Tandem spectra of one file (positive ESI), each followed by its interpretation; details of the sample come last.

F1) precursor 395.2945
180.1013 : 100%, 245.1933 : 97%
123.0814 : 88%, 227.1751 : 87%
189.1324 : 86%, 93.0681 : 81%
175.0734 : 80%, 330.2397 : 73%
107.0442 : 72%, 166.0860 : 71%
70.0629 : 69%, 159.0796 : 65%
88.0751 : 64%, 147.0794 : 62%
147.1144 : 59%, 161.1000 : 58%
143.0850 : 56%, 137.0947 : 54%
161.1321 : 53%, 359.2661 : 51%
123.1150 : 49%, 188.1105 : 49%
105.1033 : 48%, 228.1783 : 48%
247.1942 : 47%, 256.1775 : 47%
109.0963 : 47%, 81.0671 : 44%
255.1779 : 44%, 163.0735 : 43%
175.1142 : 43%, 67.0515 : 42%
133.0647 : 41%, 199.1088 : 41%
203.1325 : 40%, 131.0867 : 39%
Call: Tentative composition C22H39N2O4+. A better scan would help confirm this. (p = 0.73). Retention 4.7 min.
Peak assignments: 359.2661: C22H35N2O2+ loss of 2 H2O; 330.2397: C21H32NO2+ loss of CH7NO2; 227.1751: C12H23N2O2+ loss of C10H16O2; 180.1013: C10H14NO2+; 175.0734: C11H11O2+; 166.0860: C9H12NO2+; 163.0735: C10H11O2+; 161.1321: C12H17+; 159.0796: C11H11O+; 147.1144: C11H15+; 147.0794: C10H11O+; 143.0850: C11H11+; 137.0947: C9H13O+; 133.0647: C9H9O+; 131.0867: C10H11+; 123.1150: C9H15+; 123.0814: C8H11O+; 107.0442: C2H7N2O3+; 105.1033: C4H13N2O+; 93.0681: C7H9+; 88.0751: C4H10NO+

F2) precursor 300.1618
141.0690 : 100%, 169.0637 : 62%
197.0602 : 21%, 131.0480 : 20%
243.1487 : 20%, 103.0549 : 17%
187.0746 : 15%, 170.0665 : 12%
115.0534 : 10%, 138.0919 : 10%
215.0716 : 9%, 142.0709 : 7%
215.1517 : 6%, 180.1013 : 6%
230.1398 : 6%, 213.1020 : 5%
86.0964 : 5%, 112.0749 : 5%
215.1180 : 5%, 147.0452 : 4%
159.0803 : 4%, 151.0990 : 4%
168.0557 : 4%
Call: Tentatively O=C(C=CC=CC=Cc1ccc(O)c(O)c1)N1CCCCC1 (C18H21NO3, [M+H]+). (p = 0.65). Retention 4.8 min.
Peak assignments: 197.0602: C13H9O2+ loss of C5H13NO; 187.0746: C12H11O2+ loss of C6H11NO; 180.1013: C10H14NO2+ loss of C8H8O; 169.0637: C12H9O+ loss of C6H13NO2; 159.0803: C11H11O+ loss of C7H11NO2; 147.0452: C9H7O2+ loss of C9H15NO; 141.0690: C11H9+ loss of C7H13NO3; 138.0919: C8H12NO+ loss of C10H10O2; 131.0480: C9H7O+ loss of C9H15NO2; 115.0534: C9H7+ loss of C9H15NO3; 112.0749: C6H10NO+ loss of C12H12O2; 103.0549: C8H7+ loss of C10H15NO3; 86.0964: C5H12N+
Possible structures for C18H21NO3 [M+H]+ (probability): O=C(C=CC=CC=Cc1ccc(O)c(O)c1)N1CCCCC1: 65%; not listed: 35%

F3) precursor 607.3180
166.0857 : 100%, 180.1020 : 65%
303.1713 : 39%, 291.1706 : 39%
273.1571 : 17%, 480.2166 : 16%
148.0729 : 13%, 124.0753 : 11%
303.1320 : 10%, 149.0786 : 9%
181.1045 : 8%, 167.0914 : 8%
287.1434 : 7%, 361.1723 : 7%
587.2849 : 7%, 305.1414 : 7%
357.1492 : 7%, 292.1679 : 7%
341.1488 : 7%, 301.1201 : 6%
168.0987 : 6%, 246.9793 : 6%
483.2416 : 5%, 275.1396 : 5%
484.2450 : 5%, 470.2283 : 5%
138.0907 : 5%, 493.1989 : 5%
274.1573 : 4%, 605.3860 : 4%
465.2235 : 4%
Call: Tentative composition C33H43N4O7+. (p = 0.54). Retention 4.7 min.
Peak assignments: 493.1989: C27H29N2O7+ loss of C6H14N2; 465.2235: C28H33O6+ loss of C5H10N4O; 357.1492: C24H21O3+; 287.1434: C21H19O+; 274.1573: C20H20N+; 180.1020: C10H14NO2+; 168.0987: C4H14N3O4+; 166.0857: C9H12NO2+; 138.0907: C8H12NO+; 124.0753: C7H10NO+

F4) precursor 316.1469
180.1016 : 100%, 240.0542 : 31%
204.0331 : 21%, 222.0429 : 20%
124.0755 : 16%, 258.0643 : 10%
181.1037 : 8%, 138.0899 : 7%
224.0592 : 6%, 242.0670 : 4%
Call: Probably not a sample metabolite as such: calcium adduct ion, CaC13H26NO5+. (p = 0.51). Retention 5.3 min.

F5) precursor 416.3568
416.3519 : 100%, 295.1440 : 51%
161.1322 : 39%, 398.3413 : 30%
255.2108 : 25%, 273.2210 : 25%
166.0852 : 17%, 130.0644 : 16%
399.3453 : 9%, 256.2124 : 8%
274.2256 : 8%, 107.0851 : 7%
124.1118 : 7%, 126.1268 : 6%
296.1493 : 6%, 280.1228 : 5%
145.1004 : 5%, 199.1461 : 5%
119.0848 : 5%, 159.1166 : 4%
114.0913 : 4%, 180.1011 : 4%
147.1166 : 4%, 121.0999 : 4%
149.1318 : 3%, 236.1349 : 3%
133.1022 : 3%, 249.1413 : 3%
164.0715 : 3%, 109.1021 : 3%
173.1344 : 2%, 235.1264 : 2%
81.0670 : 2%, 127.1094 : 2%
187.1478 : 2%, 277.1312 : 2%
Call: Tentative composition C27H46NO2+. A better scan would help confirm this. (p = 0.88). Retention 5.0 min.
Peak assignments: 416.3519: C27H46NO2+ (precursor); 398.3413: C27H44NO+ loss of H2O; 273.2210: C19H29O+ loss of C8H17NO; 255.2108: C19H27+ loss of C8H19NO2; 199.1461: C15H19+; 187.1478: C14H19+; 180.1011: C10H14NO2+; 166.0852: C9H12NO2+; 164.0715: C9H10NO2+; 161.1322: C12H17+; 159.1166: C12H15+; 149.1318: C11H17+; 147.1166: C11H15+; 145.1004: C11H13+; 133.1022: C10H13+; 130.0644: C9H8N+; 127.1094: C8H15O+; 126.1268: C8H16N+; 124.1118: C8H14N+; 121.0999: C9H13+; 119.0848: C9H11+; 114.0913: C6H12NO+; 109.1021: C8H13+; 107.0851: C8H11+

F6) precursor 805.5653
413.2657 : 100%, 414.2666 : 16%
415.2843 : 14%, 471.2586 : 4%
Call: Tentative composition C48H78NaO8+. Another ion of the same compound would help confirm this. (p = 0.65). Retention 5.7 min.

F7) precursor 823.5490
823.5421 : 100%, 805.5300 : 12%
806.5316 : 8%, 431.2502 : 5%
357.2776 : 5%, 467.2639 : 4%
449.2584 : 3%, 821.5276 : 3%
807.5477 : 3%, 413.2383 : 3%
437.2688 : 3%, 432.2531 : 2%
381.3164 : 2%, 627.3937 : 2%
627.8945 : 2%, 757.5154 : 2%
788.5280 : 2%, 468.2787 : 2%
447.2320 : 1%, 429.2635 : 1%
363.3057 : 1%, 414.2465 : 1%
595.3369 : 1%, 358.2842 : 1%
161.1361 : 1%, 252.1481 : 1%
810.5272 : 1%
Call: Tentative composition C48H80KO8+. Another ion of the same compound would help confirm this. (p = 0.56). Retention 5.6 min.
Peak assignments: 823.5421: C48H80KO8+ (precursor); 805.5300: C48H78KO7+ loss of H2O; 757.5154: C47H74KO5+ loss of CH6O3; 595.3369: C34H52KO6+; 467.2639: C25H39O8+; 449.2584: C31H38K+; 431.2502: C24H40KO4+; 381.3164: C27H41O+; 357.2776: C24H37O2+

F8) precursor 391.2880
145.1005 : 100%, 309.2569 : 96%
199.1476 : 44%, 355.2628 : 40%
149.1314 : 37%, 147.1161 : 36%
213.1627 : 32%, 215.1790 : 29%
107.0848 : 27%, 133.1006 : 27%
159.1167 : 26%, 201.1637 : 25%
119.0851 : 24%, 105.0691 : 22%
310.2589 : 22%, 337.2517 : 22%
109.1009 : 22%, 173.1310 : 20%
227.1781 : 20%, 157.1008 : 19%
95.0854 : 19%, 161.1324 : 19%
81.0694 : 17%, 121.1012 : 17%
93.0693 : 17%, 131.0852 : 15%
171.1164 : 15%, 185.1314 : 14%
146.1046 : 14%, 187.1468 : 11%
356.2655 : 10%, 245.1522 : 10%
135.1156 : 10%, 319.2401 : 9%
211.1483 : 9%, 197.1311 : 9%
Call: Tentatively 12-Ketolithocholic acid, CC(CCC(=O)O)C1CCC2C3CCC4CC(O)CCC4(C)C3CC(=O)C12C (C24H38O4, [M+H]+). (p = 0.56). Retention 5.7 min.
Peak assignments: 355.2628: C24H35O2+ loss of 2 H2O; 337.2517: C24H33O+ loss of 3 H2O; 319.2401: C24H31+ loss of H8O4; 309.2569: C23H33+ loss of CH6O4; 245.1522: C16H21O2+ loss of C8H18O2; 227.1781: C17H23+ loss of C7H16O4; 215.1790: C16H23+ loss of C8H16O4; 213.1627: C16H21+ loss of C8H18O4; 211.1483: C16H19+ loss of C8H20O4; 201.1637: C15H21+ loss of C9H18O4; 199.1476: C15H19+ loss of C9H20O4; 197.1311: C15H17+ loss of C9H22O4; 187.1468: C14H19+; 185.1314: C14H17+; 173.1310: C13H17+; 171.1164: C13H15+; 161.1324: C12H17+; 159.1167: C12H15+; 157.1008: C12H13+; 149.1314: C11H17+; 147.1161: C11H15+; 145.1005: C11H13+; 135.1156: C10H15+; 133.1006: C10H13+; 131.0852: C10H11+; 121.1012: C9H13+; 119.0851: C9H11+; 109.1009: C8H13+; 107.0848: C8H11+; 105.0691: C8H9+; 95.0854: C7H11+; 93.0693: C7H9+; 81.0694: C6H9+
Possible structures for C24H38O4 [M+H]+ (probability): 12-Ketolithocholic acid, CC(CCC(=O)O)C1CCC2C3CCC4CC(O)CCC4(C)C3CC(=O)C12C: 56%; CC(CC(O)C(=O)O)C1CCC2C3CCC4CCCCC4(C)C3CC(=O)C12C: 5%; 7beta-Hydroxy-12-oxo-5beta-cholan-24-oic Acid, CC(CCC(=O)O)C1CCC2C3C(O)CC4CCCCC4(C)C3CC(=O)C12C: 4%; not listed: 35%

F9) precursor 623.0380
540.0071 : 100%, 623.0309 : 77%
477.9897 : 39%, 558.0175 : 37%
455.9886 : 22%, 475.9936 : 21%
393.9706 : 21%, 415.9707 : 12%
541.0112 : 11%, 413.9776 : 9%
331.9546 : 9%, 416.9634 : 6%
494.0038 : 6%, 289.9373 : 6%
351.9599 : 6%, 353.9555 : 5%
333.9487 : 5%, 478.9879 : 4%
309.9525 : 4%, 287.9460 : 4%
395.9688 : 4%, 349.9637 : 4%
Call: Reads as inorganic or metal-containing ion. A better scan would help confirm this. (p = 0.78). Retention 4.9 min.

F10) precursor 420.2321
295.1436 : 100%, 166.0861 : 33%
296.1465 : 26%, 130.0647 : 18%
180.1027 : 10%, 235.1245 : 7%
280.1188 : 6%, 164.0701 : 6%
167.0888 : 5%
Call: Tentative composition C25H30N3O3+. (p = 0.61). Retention 5.0 min.
Peak assignments: 235.1245: C16H15N2+ loss of C9H15NO3; 180.1027: C10H14NO2+; 166.0861: C9H12NO2+; 164.0701: C9H10NO2+; 130.0647: C9H8N+

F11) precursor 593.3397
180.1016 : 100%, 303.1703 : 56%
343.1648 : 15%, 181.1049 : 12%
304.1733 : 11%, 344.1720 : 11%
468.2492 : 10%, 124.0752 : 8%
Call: C33H45N4O6+; most likely C33H44N4O6 as [M+H]+. No structure assigned. A better scan would help confirm this. (p = 0.74). Retention 5.3 min.
Peak assignments: 180.1016: C10H14NO2+; 124.0752: C7H10NO+
Possible structures for C33H44N4O6 [M+H]+ (probability): Urobilinogen, CCC1=C(C)C(Cc2[nH]c(Cc3[nH]c(CC4NC(=O)C(C)=C4CC)c(C)c3CCC(=O)O)c(CCC(=O)O)c2C)NC1=O: 34%; CCC1=C(C)C(Cc2[nH]c(Cc3[nH]c(CC4NC(=O)C(CC)=C4C)c(C)c3CCC(=O)O)c(CCC(=O)O)c2C)NC1=O: 4%; not listed: 62%

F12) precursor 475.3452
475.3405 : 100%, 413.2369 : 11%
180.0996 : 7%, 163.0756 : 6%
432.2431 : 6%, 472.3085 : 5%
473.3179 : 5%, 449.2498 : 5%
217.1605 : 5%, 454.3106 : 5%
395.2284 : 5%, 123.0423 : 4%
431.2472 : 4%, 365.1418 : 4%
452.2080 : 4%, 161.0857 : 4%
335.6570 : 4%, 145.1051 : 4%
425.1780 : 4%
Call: Tentative composition C27H48NaO5+. Another ion of the same compound would help confirm this. Retention 5.3 min.

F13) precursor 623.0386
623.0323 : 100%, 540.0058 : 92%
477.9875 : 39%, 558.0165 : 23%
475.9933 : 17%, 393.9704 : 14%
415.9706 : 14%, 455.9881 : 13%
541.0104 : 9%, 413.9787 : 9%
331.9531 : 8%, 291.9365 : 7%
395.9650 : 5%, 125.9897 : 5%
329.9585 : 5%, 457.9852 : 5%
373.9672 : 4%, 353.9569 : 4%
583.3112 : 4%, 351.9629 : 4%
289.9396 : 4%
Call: Reads as inorganic or metal-containing ion. A better scan would help confirm this. (p = 0.78). Retention 5.9 min.

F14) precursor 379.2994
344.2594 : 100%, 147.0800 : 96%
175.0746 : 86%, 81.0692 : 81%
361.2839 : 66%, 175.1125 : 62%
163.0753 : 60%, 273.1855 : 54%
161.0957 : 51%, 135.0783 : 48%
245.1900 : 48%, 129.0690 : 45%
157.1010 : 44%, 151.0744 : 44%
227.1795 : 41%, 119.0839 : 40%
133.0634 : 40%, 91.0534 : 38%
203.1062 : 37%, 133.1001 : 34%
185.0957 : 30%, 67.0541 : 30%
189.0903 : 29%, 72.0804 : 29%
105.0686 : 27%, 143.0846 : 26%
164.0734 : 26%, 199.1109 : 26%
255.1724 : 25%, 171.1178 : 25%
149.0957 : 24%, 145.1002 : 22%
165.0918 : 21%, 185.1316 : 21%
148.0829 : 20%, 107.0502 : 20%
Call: Tentative composition C22H39N2O3+. A better scan would help confirm this. (p = 0.62). Retention 4.8 min.
Peak assignments: 361.2839: C22H37N2O2+ loss of H2O; 344.2594: C22H34NO2+ loss of H2O + NH3; 245.1900: C17H25O+ loss of C5H14N2O2; 203.1062: C13H15O2+ loss of C9H24N2O; 199.1109: C14H15O+ loss of C8H24N2O2; 189.0903: C12H13O2+ loss of C10H26N2O; 185.1316: C14H17+ loss of C8H22N2O3; 185.0957: C13H13O+ loss of C9H26N2O2; 175.1125: C12H15O+; 175.0746: C11H11O2+; 171.1178: C13H15+; 165.0918: C10H13O2+; 163.0753: C10H11O2+; 161.0957: C11H13O+; 157.1010: C12H13+; 151.0744: C9H11O2+; 149.0957: C10H13O+; 147.0800: C10H11O+; 145.1002: C11H13+; 143.0846: C11H11+; 135.0783: C9H11O+; 133.1001: C10H13+; 133.0634: C9H9O+; 129.0690: C10H9+; 119.0839: C9H11+; 107.0502: C7H7O+; 105.0686: C8H9+; 91.0534: C7H7+; 81.0692: C6H9+; 72.0804: C4H10N+; 67.0541: C5H7+

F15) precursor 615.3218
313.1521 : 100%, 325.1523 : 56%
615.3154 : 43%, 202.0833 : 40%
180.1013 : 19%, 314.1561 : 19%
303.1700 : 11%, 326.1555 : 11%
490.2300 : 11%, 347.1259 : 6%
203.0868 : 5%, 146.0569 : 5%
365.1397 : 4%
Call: Tentatively Urobilinogen, CCC1=C(C)C(Cc2[nH]c(Cc3[nH]c(CC4NC(=O)C(C)=C4CC)c(C)c3CCC(=O)O)c(CCC(=O)O)c2C)NC1=O (C33H44N4O6, [M+Na]+). A better scan would help confirm this. (p = 0.51). Retention 5.3 min.
Peak assignments: 615.3154: C33H44N4NaO6+ (precursor); 180.1013: C10H14NO2+
Possible structures for C33H44N4O6 [M+Na]+ (probability): Urobilinogen, CCC1=C(C)C(Cc2[nH]c(Cc3[nH]c(CC4NC(=O)C(C)=C4CC)c(C)c3CCC(=O)O)c(CCC(=O)O)c2C)NC1=O: 51%; CCC1=C(C)C(Cc2[nH]c(Cc3[nH]c(CC4NC(=O)C(CC)=C4C)c(C)c3CCC(=O)O)c(CCC(=O)O)c2C)NC1=O: 6%; not listed: 43%

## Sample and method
Organism or sample type: Homo sapiens
MS platform: maXis
Preparation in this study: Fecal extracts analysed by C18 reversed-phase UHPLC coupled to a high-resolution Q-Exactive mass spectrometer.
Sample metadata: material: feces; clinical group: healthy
Project: IBD Severity Part 2 Human Samples
